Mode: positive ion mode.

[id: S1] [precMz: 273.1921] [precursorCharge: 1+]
60.0564 <238>
70.0658 <289> C4H8N+
114.1029 <147> C5H12N3+ (loss of C7H13NO3)
130.0977 <179> C5H12N3O+ (loss of C7H13NO2)
158.0926 <141> C6H12N3O2+ (loss of C6H13NO)
168.1384 <497> C10H18NO+ (loss of C2H7N3O2)
170.1538 <204> C10H20NO+ (loss of C2H5N3O2)
214.1440 <105> C11H20NO3+ (loss of CH5N3)
215.0890 <920>
273.1920 <999> precursor
Interpretation: Ion C12H25N4O3+, likely [M+H]+ of C12H24N4O3; structure open. (p = 0.92). Eluted at 0.5 min.

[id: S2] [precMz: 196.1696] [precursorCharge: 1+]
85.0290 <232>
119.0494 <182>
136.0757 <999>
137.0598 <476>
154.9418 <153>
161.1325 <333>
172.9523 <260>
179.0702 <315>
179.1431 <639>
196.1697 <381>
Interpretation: Precursor loses NH3 to 179.1431, H2O + NH3 to 161.1325. Formula: undetermined. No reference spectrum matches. Eluted at 0.6 min.

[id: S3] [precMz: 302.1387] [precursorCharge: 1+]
56.0503 <108> C3H6N+
86.0971 <331> C5H12N+
138.0913 <255> C8H12NO+ (loss of C9H8O3)
156.1019 <250> C8H14NO2+ (loss of C9H6O2)
187.0754 <263> C12H11O2+ (loss of C5H9NO2)
199.1809 <131>
229.0864 <226> C14H13O3+ (loss of C3H7NO)
284.1278 <999>
285.1318 <260>
302.1386 <748> precursor
Interpretation: Ion C17H20NO4+, likely [M+H]+ of C17H19NO4; structure open. (p = 0.78). Eluted at 1.7 min.
Ranked candidates for C17H19NO4 [M+H]+: Oxymorphone, CN1CCC23c4c5ccc(O)c4OC2C(=O)CCC3(O)C1C5 0.29 | Noroxycodone, COc1ccc2c3c1OC1C(=O)CCC4(O)C(C2)NCCC314 0.09 | O=C1CCC2(O)C3Cc4ccc(O)c5c4C2(CCCN3)C1O5 0.04 | something else 0.58

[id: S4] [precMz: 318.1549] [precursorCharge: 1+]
70.0658 <925> C4H8N+
84.0449 <289> C4H6NO+
114.0554 <266> C5H8NO2+
143.0454 <166>
155.0815 <212>
156.0654 <263> C7H10NO3+ (loss of C7H14O4)
158.0449 <999> C6H8NO4+ (loss of C8H16O3)
186.0396 <638> C7H8NO5+ (loss of C7H16O2)
188.0706 <660> C11H10NO2+ (loss of C3H14O5)
204.0503 <779> C7H10NO6+ (loss of C7H14O)
Interpretation: Ion C14H24NO7+, likely [M+H]+ of C14H23NO7; structure open. (p = 0.74). Eluted at 2.0 min.

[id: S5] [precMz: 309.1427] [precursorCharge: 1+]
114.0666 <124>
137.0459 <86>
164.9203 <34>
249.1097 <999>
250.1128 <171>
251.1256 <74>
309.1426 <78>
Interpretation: Low-mass fragments fit 137.0459 C5H5N4O+, 114.0666 C4H8N3O+. Formula: undetermined. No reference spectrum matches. Eluted at 2.4 min.

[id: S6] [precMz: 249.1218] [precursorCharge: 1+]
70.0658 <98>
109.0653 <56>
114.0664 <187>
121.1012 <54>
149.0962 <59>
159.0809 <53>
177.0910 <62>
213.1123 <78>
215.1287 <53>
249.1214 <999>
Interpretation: Low-mass fragments fit 149.0962 C10H13O+, 121.1012 C9H13+, 114.0664 C4H8N3O+, 109.0653 C7H9O+, 70.0658 C4H8N+. Formula: undetermined. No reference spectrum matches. Eluted at 2.5 min.

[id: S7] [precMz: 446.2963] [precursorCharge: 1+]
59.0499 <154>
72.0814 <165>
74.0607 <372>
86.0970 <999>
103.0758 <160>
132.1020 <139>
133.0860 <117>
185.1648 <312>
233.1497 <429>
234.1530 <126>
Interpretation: Low-mass fragments fit 133.0860 C6H13O3+, 132.1020 C6H14NO2+, 103.0758 C5H11O2+, 86.0970 C5H12N+, 74.0607 C3H8NO+, 72.0814 C4H10N+. Formula: undetermined. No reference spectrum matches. Eluted at 2.7 min.

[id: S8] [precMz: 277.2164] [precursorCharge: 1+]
80.9485 <252>
93.0703 <322> C7H9+ (loss of C11H20O2)
95.0859 <342> C7H11+ (loss of C11H18O2)
107.0860 <237> C8H11+ (loss of C10H18O2)
121.1014 <333> C9H13+ (loss of C9H16O2)
133.1013 <324> C10H13+ (loss of C8H16O2)
149.0233 <642>
173.1325 <316> C13H17+ (loss of C5H12O2)
201.1642 <291> C15H21+ (loss of C3H8O2)
219.0567 <999>
Interpretation: The ion is C18H29O2+. (p = 1.00). Eluted at 3.1 min.

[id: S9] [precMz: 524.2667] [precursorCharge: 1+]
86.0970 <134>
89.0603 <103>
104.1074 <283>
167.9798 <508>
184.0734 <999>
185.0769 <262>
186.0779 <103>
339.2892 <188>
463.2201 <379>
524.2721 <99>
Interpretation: Low-mass fragments fit 104.1074 C5H14NO+, 89.0603 C4H9O2+, 86.0970 C5H12N+. Formula: undetermined. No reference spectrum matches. Eluted at 5.3 min.

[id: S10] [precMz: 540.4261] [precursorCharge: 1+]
57.0708 <112> C4H9+
81.0705 <141> C6H9+
89.0603 <254>
102.0918 <371> C5H12NO+
123.1171 <454> C9H15+
241.2162 <374> C15H29O2+
283.2637 <498> C18H35O2+
284.2672 <120>
340.3212 <999> C21H42NO2+
341.3245 <254>
Interpretation: Best ion formula, uncertain: C31H58NO6+. (p = 0.73). Eluted at 5.7 min.

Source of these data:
Study organism: Homo sapiens
Mass spectrometer: Q Exactive
Study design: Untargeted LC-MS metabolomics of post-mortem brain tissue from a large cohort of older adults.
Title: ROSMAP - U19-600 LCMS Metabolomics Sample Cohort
Keywords: brain
MassIVE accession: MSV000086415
